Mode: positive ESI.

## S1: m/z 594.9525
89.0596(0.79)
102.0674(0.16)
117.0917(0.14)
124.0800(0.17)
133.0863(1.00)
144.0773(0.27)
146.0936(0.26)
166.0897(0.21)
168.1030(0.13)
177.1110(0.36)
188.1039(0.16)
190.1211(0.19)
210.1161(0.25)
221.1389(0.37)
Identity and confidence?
By mass alone: 89.0596 C4H9O2+. Possible markers: 89.0596 (polyethylene glycol unit). No formula scored well. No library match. RT 251 s.

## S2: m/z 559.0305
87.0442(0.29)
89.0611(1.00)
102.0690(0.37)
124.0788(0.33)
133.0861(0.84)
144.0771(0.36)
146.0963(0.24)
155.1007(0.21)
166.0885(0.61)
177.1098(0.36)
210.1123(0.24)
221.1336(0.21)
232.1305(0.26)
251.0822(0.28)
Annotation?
By mass alone: 146.0963 C10H12N+, 87.0442 C4H7O2+. No formula scored well. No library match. RT 261 s.

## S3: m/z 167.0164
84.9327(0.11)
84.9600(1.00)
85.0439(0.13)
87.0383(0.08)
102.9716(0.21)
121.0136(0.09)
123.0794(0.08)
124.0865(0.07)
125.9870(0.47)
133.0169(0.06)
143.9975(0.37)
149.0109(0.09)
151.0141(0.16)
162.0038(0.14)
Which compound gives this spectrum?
Likely manganese adduct ion: MnC6H10NO+. Estimated probability 0.63. RT 201 s.

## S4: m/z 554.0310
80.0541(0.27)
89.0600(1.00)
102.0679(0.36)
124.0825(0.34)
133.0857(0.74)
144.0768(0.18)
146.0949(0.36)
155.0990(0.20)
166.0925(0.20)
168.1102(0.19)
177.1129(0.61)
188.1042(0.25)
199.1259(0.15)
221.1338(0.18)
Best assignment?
By mass alone: 89.0600 C4H9O2+. Possible markers: 89.0600 (polyethylene glycol unit). No formula scored well. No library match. RT 261 s.

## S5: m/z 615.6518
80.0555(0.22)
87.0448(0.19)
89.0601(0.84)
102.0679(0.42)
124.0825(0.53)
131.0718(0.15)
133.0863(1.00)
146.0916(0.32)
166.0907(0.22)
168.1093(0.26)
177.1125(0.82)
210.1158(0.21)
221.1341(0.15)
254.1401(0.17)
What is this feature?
By mass alone: 146.0916 C5H12N3O2+, 89.0601 C4H9O2+, 87.0448 C4H7O2+. Possible markers: 89.0601 (polyethylene glycol unit). No formula scored well. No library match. RT 265 s.

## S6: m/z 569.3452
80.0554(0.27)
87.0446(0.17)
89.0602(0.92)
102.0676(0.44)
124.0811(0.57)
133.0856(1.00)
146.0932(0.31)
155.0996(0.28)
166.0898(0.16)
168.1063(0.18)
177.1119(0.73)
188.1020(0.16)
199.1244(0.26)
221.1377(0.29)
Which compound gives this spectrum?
By mass alone: 89.0602 C4H9O2+, 87.0446 C4H7O2+. Possible markers: 89.0602 (polyethylene glycol unit). No formula scored well. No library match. RT 257 s.

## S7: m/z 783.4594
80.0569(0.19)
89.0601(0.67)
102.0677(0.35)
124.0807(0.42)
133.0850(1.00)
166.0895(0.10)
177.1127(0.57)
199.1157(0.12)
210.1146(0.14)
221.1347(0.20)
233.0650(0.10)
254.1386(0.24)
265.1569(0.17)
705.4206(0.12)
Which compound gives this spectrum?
By mass alone: 89.0601 C4H9O2+. Possible markers: 89.0601 (polyethylene glycol unit). No formula scored well. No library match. RT 262 s.

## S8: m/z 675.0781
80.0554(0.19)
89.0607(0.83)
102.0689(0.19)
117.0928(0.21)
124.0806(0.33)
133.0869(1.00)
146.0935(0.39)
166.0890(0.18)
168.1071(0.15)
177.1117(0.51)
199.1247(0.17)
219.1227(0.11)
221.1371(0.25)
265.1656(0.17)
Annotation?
By mass alone: 89.0607 C4H9O2+. Possible markers: 89.0607 (polyethylene glycol unit). No formula scored well. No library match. RT 265 s.

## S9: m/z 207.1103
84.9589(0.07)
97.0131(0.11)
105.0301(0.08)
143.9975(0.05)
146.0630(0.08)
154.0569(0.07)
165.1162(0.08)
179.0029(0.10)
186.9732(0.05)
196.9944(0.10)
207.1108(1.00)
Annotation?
Ion formula probably C9H16N2NaO2+. This ion alone may not settle the call. RT 44 s.

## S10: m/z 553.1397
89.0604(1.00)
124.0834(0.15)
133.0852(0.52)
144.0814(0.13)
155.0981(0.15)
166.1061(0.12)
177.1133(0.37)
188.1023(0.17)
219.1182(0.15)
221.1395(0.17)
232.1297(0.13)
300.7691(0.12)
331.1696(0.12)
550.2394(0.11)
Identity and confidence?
By mass alone: 144.0814 C10H10N+, 89.0604 C4H9O2+. Possible markers: 89.0604 (polyethylene glycol unit). No formula scored well. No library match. RT 248 s.

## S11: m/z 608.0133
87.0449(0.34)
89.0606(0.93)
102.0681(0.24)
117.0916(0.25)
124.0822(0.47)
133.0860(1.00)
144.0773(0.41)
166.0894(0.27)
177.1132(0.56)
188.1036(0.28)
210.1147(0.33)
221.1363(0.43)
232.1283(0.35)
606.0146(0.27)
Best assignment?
By mass alone: 89.0606 C4H9O2+, 87.0449 C4H7O2+. Possible markers: 89.0606 (polyethylene glycol unit). No formula scored well. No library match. RT 258 s.

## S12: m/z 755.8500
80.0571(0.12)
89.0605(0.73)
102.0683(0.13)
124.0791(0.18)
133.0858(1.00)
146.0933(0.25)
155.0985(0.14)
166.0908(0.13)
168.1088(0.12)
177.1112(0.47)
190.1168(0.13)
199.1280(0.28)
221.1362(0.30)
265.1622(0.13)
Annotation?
By mass alone: 89.0605 C4H9O2+. Possible markers: 89.0605 (polyethylene glycol unit). No formula scored well. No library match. RT 261 s.

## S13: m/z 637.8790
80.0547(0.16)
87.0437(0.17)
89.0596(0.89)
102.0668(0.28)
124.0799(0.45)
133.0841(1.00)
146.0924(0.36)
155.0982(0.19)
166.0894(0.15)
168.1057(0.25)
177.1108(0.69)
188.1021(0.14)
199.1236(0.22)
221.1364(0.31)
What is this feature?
By mass alone: 89.0596 C4H9O2+, 87.0437 C4H7O2+. Possible markers: 89.0596 (polyethylene glycol unit). No formula scored well. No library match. RT 262 s.

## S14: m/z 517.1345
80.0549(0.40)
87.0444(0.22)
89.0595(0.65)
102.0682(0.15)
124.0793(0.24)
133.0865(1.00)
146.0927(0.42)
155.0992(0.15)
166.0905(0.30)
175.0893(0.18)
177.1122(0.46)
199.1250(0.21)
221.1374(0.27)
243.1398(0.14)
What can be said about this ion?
By mass alone: 89.0595 C4H9O2+, 87.0444 C4H7O2+. Possible markers: 89.0595 (polyethylene glycol unit). No formula scored well. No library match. RT 253 s.

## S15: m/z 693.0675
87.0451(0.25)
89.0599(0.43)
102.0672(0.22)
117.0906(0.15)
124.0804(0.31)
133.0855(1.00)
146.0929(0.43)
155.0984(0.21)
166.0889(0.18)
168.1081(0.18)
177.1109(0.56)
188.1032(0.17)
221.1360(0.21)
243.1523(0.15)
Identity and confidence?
By mass alone: 89.0599 C4H9O2+, 87.0451 C4H7O2+. Possible markers: 89.0599 (polyethylene glycol unit). No formula scored well. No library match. RT 265 s.

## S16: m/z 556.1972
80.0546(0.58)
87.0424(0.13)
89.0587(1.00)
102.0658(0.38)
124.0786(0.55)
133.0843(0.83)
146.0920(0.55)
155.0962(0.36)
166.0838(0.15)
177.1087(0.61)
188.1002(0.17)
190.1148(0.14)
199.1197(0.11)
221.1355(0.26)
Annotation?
By mass alone: 89.0587 C4H9O2+. Possible markers: 89.0587 (polyethylene glycol unit). No formula scored well. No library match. RT 263 s.

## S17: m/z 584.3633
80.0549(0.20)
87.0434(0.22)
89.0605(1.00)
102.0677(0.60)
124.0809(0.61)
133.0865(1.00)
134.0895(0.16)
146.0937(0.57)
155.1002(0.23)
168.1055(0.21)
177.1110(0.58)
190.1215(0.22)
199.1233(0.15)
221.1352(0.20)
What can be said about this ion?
By mass alone: 89.0605 C4H9O2+, 87.0434 C4H7O2+. Possible markers: 89.0605 (polyethylene glycol unit). No formula scored well. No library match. RT 260 s.

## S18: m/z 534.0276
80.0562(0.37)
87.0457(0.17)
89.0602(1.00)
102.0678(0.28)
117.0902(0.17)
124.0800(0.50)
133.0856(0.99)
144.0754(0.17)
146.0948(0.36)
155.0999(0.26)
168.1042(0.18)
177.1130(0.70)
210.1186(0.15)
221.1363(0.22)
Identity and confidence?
By mass alone: 89.0602 C4H9O2+. Possible markers: 89.0602 (polyethylene glycol unit). No formula scored well. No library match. RT 261 s.

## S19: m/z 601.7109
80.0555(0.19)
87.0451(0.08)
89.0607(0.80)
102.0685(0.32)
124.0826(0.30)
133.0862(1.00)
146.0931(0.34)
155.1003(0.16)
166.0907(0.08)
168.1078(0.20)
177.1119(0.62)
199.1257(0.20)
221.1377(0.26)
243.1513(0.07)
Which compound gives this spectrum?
By mass alone: 89.0607 C4H9O2+, 87.0451 C4H7O2+. Possible markers: 89.0607 (polyethylene glycol unit). No formula scored well. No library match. RT 261 s.

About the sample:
Sample origin: Homo sapiens
Mass spectrometer: impact
Study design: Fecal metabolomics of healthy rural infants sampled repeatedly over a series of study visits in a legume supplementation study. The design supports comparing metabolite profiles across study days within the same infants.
Material: feces
Clinical group: healthy
Method: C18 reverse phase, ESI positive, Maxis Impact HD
Time: day 6
Extract: ethanol-water (9:1)
Data set: Malawi Legume Study
MassIVE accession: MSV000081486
